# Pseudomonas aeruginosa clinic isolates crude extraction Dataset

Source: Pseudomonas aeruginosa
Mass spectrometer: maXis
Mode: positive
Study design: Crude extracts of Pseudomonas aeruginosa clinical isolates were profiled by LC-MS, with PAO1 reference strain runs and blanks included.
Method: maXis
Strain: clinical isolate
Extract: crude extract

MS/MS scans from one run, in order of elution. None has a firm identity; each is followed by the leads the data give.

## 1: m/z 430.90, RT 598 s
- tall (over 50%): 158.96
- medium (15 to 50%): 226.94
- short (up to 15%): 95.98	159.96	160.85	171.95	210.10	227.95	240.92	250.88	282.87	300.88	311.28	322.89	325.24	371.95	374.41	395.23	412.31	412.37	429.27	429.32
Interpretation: Reads as inorganic or metal-containing ion.

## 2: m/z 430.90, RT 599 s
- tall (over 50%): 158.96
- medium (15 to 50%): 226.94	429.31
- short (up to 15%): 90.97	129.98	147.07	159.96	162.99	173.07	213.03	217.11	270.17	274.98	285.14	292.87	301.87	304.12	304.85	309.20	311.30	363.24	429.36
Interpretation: Reads as inorganic or metal-containing ion. This scan alone may not settle the call.

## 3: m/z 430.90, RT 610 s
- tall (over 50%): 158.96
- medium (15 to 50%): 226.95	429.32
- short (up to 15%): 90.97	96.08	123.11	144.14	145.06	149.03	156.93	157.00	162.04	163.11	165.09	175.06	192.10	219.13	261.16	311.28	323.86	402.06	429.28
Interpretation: Reads as inorganic or metal-containing ion. This scan alone may not settle the call.

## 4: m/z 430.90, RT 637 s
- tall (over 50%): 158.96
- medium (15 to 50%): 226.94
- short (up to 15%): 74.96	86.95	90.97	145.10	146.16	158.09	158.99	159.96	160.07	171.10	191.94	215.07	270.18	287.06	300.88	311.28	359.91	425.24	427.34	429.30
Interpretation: Reads as inorganic or metal-containing ion. This scan alone may not settle the call.

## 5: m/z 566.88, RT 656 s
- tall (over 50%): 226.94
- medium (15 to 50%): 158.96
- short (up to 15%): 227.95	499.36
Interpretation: Reads as inorganic or metal-containing ion.

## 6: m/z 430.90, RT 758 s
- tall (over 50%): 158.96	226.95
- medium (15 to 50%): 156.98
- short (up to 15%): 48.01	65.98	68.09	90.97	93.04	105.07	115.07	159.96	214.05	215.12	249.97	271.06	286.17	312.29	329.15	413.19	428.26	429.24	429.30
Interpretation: Reads as inorganic or metal-containing ion. This scan alone may not settle the call.

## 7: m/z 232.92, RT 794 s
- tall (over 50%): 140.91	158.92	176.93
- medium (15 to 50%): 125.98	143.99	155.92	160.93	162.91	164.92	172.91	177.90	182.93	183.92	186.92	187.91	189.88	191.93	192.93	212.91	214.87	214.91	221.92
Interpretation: Reads as inorganic or metal-containing ion.
